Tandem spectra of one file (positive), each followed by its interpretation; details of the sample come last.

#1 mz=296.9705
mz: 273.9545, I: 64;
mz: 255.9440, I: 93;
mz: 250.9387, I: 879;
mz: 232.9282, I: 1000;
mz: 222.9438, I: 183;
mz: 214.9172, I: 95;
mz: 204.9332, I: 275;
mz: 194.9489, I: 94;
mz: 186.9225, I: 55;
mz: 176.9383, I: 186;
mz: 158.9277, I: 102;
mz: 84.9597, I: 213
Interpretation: Reads as inorganic or metal-containing ion. RT 13.2 min.

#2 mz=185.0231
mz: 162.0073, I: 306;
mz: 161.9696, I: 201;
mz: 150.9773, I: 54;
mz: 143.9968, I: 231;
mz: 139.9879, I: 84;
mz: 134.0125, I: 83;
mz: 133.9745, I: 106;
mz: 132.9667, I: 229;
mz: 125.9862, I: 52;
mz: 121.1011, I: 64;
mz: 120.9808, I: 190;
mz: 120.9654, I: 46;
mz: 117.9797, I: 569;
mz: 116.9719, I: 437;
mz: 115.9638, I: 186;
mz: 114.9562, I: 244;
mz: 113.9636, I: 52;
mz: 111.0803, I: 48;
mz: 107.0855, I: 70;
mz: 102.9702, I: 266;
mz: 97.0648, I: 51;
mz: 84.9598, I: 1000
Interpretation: Reads as inorganic or metal-containing ion. RT 13.2 min.

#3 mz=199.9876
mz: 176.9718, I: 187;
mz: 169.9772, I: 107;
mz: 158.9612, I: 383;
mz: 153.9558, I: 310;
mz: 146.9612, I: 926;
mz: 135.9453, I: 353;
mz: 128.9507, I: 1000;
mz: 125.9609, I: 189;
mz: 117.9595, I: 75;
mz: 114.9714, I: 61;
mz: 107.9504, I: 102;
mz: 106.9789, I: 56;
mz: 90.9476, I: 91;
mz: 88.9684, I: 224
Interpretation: Reads as inorganic or metal-containing ion. RT 13.2 min.

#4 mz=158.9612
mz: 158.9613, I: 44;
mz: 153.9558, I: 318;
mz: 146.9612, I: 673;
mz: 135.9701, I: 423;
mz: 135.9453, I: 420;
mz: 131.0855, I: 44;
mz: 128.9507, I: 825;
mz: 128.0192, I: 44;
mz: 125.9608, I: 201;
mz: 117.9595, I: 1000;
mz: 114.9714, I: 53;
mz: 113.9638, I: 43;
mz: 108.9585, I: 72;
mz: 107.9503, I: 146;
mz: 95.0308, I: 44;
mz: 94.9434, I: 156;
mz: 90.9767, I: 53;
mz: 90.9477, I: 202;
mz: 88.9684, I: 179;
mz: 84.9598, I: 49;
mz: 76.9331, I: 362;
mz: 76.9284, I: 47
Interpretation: Reads as inorganic or metal-containing ion. RT 13.2 min.

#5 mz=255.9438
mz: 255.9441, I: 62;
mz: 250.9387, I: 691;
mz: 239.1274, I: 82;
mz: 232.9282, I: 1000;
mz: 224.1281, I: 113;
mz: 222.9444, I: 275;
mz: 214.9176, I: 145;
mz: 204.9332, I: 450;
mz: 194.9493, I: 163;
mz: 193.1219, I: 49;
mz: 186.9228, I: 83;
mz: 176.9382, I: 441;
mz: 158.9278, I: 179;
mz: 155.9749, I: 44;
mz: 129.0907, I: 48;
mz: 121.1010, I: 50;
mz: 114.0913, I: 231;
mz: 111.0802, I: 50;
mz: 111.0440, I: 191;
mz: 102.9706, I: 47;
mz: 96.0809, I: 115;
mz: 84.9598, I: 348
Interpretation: Reads as inorganic or metal-containing ion. RT 13.3 min.

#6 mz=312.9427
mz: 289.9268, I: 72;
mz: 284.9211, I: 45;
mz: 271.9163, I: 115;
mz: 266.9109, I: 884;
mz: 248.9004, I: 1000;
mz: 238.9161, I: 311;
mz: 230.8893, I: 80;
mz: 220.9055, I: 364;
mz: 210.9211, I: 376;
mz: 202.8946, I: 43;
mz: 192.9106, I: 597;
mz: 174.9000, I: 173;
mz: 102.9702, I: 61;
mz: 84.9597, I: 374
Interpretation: Reads as inorganic or metal-containing ion. RT 13.2 min.

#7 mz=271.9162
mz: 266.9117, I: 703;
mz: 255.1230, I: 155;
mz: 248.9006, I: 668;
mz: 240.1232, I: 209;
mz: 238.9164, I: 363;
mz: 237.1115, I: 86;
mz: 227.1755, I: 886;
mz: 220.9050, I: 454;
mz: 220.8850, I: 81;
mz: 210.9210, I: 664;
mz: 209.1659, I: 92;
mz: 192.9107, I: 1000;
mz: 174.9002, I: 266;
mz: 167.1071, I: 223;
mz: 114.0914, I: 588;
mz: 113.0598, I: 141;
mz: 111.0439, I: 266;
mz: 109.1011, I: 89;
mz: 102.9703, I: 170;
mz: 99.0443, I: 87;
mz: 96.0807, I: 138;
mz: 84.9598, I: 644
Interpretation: Reads as inorganic or metal-containing ion. RT 13.3 min.

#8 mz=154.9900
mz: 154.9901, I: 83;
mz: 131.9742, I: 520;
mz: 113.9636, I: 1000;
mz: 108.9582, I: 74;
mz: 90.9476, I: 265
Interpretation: Reads as inorganic or metal-containing ion. RT 13.2 min.

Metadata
Source given for the study: environmental samples
Acquired on: Q Exactive
Preparation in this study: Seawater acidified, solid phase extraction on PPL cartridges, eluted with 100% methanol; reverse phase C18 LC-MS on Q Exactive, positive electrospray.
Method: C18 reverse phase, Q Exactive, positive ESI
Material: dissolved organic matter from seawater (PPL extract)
Extract: solid phase extraction (PPL), methanol
Dataset: Lab ETNP 2017 and 2018
MassIVE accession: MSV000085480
